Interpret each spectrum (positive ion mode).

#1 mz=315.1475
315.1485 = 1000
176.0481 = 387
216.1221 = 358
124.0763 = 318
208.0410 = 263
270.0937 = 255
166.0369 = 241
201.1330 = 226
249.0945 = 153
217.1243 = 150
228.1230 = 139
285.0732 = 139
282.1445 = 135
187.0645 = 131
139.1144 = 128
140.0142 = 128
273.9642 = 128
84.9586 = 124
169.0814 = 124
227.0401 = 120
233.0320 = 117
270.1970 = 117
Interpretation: Precursor loses C6H8O6 to 139.1144. Observed at 1.7 min.

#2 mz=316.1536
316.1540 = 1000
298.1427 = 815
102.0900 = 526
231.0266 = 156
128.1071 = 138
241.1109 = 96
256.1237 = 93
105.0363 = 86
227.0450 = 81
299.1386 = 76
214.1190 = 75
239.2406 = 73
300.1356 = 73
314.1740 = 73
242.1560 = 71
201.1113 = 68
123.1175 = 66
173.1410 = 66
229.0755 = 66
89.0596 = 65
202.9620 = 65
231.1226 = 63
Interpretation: Precursor loses H2O to 298.1427. Fragments with one fitting formula: 128.1071 C7H14NO+, 89.0596 C4H9O2+. Observed at 1.9 min.

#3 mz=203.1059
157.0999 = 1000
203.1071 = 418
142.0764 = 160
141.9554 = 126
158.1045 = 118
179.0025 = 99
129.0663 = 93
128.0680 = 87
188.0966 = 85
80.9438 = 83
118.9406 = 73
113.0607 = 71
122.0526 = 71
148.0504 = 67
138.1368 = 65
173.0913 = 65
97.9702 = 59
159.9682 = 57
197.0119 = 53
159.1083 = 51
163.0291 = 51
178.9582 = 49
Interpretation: Precursor loses CH2O2 to 157.0999. Observed at 2.6 min.

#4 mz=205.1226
131.0482 = 1000 C9H7O+ (loss of C4H10O)
159.1158 = 323 C12H15+ (loss of CH2O2)
117.0672 = 237
132.0518 = 118
136.0409 = 111
160.1185 = 85
163.0707 = 73
164.1122 = 70
189.0763 = 70
139.0059 = 61
160.9967 = 59
95.0153 = 57
164.9957 = 57
187.0453 = 57
135.0779 = 56
121.1001 = 49 C9H13+ (loss of C4H4O2)
161.1222 = 49
181.0114 = 49
124.0920 = 45
122.0179 = 42
125.9820 = 37
186.0080 = 35
Interpretation: C13H17O2+; most likely C13H16O2 as [M+H]+. No structure assigned. (p = 0.86). Observed at 2.8 min.
Chance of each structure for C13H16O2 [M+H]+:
Butyl cinnamate, CCCCOC(=O)C=Cc1ccccc1, p=0.09
Isobutyl cinnamate, CC(C)COC(=O)C=Cc1ccccc1, p=0.04
methyl (E)-3-(4-propan-2-ylphenyl)prop-2-enoate, COC(=O)C=Cc1ccc(C(C)C)cc1, p=0.03
none of these, p=0.84

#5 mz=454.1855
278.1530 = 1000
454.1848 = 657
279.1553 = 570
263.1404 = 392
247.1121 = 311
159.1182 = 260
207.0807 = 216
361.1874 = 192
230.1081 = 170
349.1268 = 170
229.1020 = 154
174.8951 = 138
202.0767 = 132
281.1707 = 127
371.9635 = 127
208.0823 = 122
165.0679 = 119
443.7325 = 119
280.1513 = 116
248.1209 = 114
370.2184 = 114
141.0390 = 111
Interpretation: Precursor loses C6H8O6 to 278.1530. Observed at 2.8 min.

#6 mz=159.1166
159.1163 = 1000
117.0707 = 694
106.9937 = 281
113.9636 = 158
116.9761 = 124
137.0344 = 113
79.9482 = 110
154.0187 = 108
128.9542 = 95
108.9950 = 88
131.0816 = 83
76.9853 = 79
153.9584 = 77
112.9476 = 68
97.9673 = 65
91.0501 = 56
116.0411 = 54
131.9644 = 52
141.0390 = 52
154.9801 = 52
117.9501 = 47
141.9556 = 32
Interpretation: Ion formula probably C12H15+. Possibly formed in the source. Observed at 2.8 min.

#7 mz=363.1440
159.1165 = 1000 C12H15+
363.1464 = 130 C19H23O7+ (precursor)
141.0172 = 129 C6H5O4+
160.1196 = 120
117.0702 = 59 C9H9+
205.1236 = 36
199.1132 = 29
Interpretation: Ion formula probably C19H23O7+. This ion alone may not settle the call. (p = 0.77). Observed at 2.9 min.

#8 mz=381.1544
159.1169 = 1000 C12H15+
363.1437 = 343 C19H23O7+ (loss of H2O)
119.0857 = 202 C9H11+
381.1547 = 125 C19H25O8+ (precursor)
141.0133 = 101
160.1211 = 86
271.1353 = 84
327.1217 = 75 C19H19O5+ (loss of 3 H2O)
299.1320 = 67
227.1406 = 65
364.1472 = 61
283.1356 = 59
177.1275 = 58 C12H17O+
372.0661 = 49
201.1204 = 48
120.0665 = 46
117.0678 = 38
273.1207 = 36
200.1168 = 32
364.1857 = 32
221.0847 = 31
131.0371 = 30
Interpretation: Ion formula probably C19H25O8+. A better scan would help confirm this. (p = 0.78). Observed at 2.9 min.

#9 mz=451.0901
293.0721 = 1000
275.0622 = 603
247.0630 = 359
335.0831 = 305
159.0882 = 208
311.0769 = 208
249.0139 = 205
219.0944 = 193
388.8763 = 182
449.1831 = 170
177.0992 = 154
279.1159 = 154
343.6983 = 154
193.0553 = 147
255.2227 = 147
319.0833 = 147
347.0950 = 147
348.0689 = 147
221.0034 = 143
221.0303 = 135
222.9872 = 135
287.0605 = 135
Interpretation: Unknown. Observed at 2.9 min.

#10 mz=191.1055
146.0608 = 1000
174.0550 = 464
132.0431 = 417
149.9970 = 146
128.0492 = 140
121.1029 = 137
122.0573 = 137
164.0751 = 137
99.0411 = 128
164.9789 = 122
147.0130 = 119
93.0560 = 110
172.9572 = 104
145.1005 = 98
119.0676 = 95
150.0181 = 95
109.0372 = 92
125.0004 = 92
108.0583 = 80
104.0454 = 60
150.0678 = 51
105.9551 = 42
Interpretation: Fragments with one fitting formula: 145.1005 C11H13+. Observed at 2.9 min.

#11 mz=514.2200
394.1759 = 1000 C22H24N3O4+
162.0925 = 840
352.1629 = 332 C17H24N2O6+•
395.1804 = 272
188.0692 = 231
353.1718 = 167 C20H23N3O3+•
120.0796 = 158
514.2159 = 124 C26H32N3O8+ (precursor)
348.1798 = 120 C19H26NO5+
146.0556 = 102 C4H8N3O3+
142.0646 = 88 C10H8N+
247.1185 = 88
326.0439 = 86
430.1813 = 84
118.0671 = 77
205.0980 = 77
299.8501 = 77
314.0567 = 77
176.1031 = 75 C6H14N3O3+
240.0287 = 73
340.9021 = 73
460.1928 = 73
Interpretation: Ion formula probably C26H32N3O8+. A better scan would help confirm this. (p = 0.72). Observed at 3.4 min.

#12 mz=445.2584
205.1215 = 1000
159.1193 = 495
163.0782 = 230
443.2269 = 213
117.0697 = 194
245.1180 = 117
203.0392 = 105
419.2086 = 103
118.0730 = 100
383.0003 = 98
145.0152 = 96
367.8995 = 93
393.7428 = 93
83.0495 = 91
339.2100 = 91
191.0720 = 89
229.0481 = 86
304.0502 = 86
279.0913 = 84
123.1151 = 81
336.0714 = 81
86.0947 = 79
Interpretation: Ion formula probably C26H37O6+. Observed at 3.6 min.

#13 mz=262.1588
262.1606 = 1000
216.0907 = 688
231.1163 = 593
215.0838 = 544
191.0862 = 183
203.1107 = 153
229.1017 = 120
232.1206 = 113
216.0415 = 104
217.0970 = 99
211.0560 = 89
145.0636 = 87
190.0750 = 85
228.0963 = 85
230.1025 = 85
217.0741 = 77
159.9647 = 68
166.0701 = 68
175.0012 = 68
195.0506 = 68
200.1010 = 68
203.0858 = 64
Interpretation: Precursor loses CH5N to 231.1163. Observed at 4.2 min.

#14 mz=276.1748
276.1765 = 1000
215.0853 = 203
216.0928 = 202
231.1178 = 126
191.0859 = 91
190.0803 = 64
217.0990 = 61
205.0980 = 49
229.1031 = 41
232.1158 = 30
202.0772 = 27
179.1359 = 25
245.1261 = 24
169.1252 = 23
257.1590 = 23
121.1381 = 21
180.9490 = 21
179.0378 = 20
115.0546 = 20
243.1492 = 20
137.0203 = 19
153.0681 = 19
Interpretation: Precursor loses C2H7N to 231.1178. Fragments with one fitting formula: 115.0546 C9H7+. Observed at 4.3 min.

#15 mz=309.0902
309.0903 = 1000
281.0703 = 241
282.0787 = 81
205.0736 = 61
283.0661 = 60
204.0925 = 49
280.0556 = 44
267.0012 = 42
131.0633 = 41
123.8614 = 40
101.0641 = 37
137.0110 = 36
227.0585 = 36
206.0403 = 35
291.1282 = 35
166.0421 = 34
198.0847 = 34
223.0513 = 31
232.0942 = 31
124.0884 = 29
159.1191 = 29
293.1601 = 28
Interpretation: [M+H]+ of C17H13ClN4; best candidate, uncertain: alprazolam, Cc1nnc2n1-c1ccc(Cl)cc1C(c1ccccc1)=NC2. Observed at 4.6 min.

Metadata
Species: Homo sapiens
MS platform: maXis 4G
Preparation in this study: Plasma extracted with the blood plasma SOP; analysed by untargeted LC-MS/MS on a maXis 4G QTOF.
Clinical group: liver cirrhosis
Material: blood plasma
Study: Nobel twin study blood plasma
